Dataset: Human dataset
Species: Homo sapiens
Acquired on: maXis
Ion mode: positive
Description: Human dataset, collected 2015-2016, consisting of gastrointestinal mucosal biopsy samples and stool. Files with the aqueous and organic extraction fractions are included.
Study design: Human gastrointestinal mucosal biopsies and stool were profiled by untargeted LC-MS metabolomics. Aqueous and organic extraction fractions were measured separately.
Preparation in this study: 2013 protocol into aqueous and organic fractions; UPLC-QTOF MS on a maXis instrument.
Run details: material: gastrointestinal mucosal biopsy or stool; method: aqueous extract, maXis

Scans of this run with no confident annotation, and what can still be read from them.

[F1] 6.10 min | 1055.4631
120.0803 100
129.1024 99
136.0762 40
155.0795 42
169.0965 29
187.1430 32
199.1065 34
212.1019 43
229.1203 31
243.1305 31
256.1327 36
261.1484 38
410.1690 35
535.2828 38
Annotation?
Low-mass fragments fit 136.0762 C8H10NO+.

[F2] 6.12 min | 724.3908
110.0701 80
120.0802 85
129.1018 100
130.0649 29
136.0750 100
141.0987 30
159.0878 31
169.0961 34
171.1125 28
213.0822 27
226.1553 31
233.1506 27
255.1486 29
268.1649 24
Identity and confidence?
Low-mass fragments fit 130.0649 C9H8N+, 110.0701 C5H8N3+.

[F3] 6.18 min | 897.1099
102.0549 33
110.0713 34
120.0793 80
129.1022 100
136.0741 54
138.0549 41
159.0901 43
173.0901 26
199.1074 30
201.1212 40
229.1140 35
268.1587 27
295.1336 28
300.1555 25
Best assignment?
Low-mass fragments fit 138.0549 C7H8NO2+, 102.0549 C4H8NO2+.

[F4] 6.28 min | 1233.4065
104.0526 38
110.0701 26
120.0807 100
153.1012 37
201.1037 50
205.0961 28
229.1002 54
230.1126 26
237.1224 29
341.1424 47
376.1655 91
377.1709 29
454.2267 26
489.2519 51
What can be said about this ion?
Low-mass fragments fit 110.0701 C5H8N3+.

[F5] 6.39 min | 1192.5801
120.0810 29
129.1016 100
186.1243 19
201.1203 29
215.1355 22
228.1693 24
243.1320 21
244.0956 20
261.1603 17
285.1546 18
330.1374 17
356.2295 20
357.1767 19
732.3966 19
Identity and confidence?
No confident match or formula.

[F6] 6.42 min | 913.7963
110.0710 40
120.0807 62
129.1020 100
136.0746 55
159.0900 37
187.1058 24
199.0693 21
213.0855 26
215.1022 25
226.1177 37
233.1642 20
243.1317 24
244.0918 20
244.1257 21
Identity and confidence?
Not annotated.

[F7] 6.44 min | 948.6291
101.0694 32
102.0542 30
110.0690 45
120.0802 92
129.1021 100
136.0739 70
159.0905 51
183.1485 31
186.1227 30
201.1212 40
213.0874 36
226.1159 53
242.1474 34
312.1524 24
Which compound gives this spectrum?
Low-mass fragments fit 159.0905 C10H11N2+, 102.0542 C4H8NO2+.

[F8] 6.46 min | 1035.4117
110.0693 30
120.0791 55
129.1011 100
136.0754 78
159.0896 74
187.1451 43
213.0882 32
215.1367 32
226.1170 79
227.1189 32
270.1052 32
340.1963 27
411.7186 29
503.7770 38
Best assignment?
Unknown.

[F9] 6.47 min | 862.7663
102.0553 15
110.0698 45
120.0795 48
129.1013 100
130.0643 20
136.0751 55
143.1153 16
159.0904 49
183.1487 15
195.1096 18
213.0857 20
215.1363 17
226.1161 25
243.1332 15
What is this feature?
Low-mass fragments fit 159.0904 C10H11N2+, 130.0643 C9H8N+, 102.0553 C4H8NO2+.

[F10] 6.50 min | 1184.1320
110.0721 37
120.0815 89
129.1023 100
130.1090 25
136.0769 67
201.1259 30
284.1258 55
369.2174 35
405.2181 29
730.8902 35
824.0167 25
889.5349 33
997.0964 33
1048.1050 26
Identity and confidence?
No confident match or formula.

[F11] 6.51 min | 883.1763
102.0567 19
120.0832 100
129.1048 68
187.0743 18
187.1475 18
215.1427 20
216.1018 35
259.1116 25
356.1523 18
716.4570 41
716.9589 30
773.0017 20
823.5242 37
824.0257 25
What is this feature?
Unknown.

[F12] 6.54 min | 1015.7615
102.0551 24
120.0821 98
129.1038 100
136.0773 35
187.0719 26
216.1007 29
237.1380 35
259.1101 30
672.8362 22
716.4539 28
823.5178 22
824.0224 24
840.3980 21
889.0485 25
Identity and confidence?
Low-mass fragments fit 102.0551 C4H8NO2+.

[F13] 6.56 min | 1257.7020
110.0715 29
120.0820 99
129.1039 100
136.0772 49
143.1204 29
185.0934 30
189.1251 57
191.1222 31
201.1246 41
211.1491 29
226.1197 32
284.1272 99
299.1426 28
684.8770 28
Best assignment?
Unknown.

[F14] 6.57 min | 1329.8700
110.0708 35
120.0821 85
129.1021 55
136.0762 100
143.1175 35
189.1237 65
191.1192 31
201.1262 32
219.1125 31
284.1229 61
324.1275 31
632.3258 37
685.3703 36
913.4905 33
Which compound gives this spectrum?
Low-mass fragments fit 136.0762 C8H10NO+.

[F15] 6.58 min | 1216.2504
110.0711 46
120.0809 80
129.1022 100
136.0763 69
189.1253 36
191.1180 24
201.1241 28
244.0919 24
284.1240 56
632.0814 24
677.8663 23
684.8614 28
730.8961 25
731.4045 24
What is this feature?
Not annotated.

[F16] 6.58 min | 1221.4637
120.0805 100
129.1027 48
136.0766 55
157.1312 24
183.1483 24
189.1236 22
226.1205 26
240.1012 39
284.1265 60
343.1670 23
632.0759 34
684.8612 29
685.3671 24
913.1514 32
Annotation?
Not annotated.

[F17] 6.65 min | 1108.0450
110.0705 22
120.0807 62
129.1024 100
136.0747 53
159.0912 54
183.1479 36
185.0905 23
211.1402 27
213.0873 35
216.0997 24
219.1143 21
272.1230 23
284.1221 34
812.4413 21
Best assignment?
Low-mass fragments fit 159.0912 C10H11N2+, 110.0705 C5H8N3+.

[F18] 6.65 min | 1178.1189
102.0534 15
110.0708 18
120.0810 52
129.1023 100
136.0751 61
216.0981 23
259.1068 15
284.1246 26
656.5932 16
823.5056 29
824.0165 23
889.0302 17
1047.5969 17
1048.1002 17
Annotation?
No confident match or formula.

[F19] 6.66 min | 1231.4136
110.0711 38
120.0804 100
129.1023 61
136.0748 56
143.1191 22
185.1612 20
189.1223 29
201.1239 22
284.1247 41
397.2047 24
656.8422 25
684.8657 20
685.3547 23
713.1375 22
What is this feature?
No confident match or formula.

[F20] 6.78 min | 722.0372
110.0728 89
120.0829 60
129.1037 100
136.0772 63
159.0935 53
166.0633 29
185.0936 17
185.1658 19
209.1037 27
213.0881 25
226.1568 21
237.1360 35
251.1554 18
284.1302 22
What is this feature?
Not annotated.

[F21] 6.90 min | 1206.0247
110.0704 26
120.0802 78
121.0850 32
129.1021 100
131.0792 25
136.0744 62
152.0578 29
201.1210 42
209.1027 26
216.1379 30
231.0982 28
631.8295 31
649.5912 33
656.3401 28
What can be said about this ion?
Low-mass fragments fit 110.0704 C5H8N3+.

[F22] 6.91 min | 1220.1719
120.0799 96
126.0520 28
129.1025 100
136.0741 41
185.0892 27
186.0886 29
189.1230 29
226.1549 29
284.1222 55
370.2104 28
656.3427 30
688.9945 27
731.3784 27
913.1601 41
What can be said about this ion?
Unknown.

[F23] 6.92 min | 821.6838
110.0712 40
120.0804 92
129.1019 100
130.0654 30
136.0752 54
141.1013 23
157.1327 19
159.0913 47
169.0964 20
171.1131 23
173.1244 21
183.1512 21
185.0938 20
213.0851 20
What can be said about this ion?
Low-mass fragments fit 159.0913 C10H11N2+, 130.0654 C9H8N+.

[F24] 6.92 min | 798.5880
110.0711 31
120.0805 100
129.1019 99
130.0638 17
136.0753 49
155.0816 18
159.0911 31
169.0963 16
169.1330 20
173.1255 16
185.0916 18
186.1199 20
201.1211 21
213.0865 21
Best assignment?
Tentative composition C48H80NO8+. This ion alone may not settle the call. Some main peaks are unassigned, so the spectrum may be mixed.

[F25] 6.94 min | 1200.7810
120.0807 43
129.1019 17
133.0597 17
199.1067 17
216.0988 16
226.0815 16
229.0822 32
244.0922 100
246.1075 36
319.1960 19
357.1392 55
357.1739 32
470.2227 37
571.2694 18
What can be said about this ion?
Unknown.

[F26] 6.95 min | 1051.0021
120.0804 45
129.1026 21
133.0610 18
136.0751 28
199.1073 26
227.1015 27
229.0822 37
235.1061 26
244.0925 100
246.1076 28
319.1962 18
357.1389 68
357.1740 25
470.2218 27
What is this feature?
Unassigned.

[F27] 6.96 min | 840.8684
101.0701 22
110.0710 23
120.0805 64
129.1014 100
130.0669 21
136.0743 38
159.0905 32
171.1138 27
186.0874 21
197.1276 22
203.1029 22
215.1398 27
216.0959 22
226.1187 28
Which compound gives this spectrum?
Low-mass fragments fit 159.0905 C10H11N2+, 101.0701 C4H9N2O+.

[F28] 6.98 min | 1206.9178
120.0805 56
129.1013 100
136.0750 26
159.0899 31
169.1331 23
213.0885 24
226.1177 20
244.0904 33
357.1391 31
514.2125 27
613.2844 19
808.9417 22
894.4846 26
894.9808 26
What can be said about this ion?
No confident match or formula.

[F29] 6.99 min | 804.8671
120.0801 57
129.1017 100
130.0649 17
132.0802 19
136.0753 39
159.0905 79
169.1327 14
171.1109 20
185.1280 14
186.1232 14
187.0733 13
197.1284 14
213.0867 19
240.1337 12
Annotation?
Low-mass fragments fit 159.0905 C10H11N2+, 132.0802 C9H10N+, 130.0649 C9H8N+.
